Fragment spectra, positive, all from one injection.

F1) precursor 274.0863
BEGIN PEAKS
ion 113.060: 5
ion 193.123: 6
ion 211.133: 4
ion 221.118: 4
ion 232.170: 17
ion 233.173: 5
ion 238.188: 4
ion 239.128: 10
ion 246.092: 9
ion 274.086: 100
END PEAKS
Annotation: Losses from the precursor: CO to 246.092. Composition C18H12NO2+; not identified further. Another ion of the same compound would help confirm this. tR 359 s.

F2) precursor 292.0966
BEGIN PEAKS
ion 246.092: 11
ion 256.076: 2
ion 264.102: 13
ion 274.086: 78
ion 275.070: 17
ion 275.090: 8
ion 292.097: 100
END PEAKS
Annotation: Losses from the precursor: NH3 to 275.070, H2O to 274.086, CO to 264.102, CH2O2 to 246.092. C18H14NO3+; most likely C18H13NO3 as [M+H]+. No structure assigned. tR 357 s.

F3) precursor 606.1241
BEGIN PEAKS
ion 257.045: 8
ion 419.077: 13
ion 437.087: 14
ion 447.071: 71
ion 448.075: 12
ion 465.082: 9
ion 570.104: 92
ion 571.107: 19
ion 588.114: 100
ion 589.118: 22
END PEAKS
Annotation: Losses from the precursor: H2O to 588.114, 2 H2O to 570.104. C30H24NO13+; most likely C30H23NO13 as [M+H]+. No structure assigned. tR 353 s.

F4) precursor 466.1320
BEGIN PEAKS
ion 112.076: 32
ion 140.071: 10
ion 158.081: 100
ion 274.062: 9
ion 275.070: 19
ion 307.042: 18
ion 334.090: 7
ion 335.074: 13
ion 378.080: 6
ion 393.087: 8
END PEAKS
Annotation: Low-mass fragments fit 158.081 C7H12NO3+, 140.071 C7H10NO2+, 112.076 C6H10NO+. Candidate ion formulas, none certain: C25H24NO6S+ (score 0.73, explains 89%). The first would be C25H23NO6S as [M+H]+. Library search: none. tR 355 s.

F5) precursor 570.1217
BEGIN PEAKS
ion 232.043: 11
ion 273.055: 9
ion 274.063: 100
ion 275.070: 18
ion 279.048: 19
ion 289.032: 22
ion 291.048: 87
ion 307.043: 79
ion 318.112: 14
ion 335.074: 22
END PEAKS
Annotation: Candidate ion formulas, none certain: C31H24NO8S+ (score 0.28, explains 94%). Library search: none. tR 350 s.

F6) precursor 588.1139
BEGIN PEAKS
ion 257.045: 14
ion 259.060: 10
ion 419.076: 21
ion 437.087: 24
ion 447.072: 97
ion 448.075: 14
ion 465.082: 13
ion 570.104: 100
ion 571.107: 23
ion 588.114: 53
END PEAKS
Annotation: Losses from the precursor: H2O to 570.104. Best ion formula, uncertain: C30H22NO12+. tR 348 s.

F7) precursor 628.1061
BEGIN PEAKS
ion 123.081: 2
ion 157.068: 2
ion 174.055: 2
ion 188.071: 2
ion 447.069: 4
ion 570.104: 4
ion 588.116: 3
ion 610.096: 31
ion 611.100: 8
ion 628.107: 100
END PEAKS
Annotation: Losses from the precursor: H2O to 610.096. C30H23NNaO13+; most likely C30H23NO13 as [M+Na]+. No structure assigned. Another ion of the same compound would help confirm this. tR 348 s.

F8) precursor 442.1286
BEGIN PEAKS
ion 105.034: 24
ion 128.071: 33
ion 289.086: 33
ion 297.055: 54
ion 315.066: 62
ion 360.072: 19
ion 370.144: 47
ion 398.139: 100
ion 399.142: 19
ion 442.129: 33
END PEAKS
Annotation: Losses from the precursor: CO2 to 398.139. Candidate ion formulas, none certain: C26H20NO6+ (score 0.84, explains 76%); C18H24N3O8S+ (score 0.12, explains 76%). The first would be C26H19NO6 as [M+H]+. If C26H20NO6+: fragments: 398.139 C25H20NO4+, 315.066 C20H11O4+. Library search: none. tR 359 s.

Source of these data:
Species: Streptomyces sp.
MS platform: Q Exactive
Sample: time: 14 days; method: C18 reversed phase, positive mode DDA, Q Exactive; medium: ISP-2 agar; material: culture extract; extract: methanol
Data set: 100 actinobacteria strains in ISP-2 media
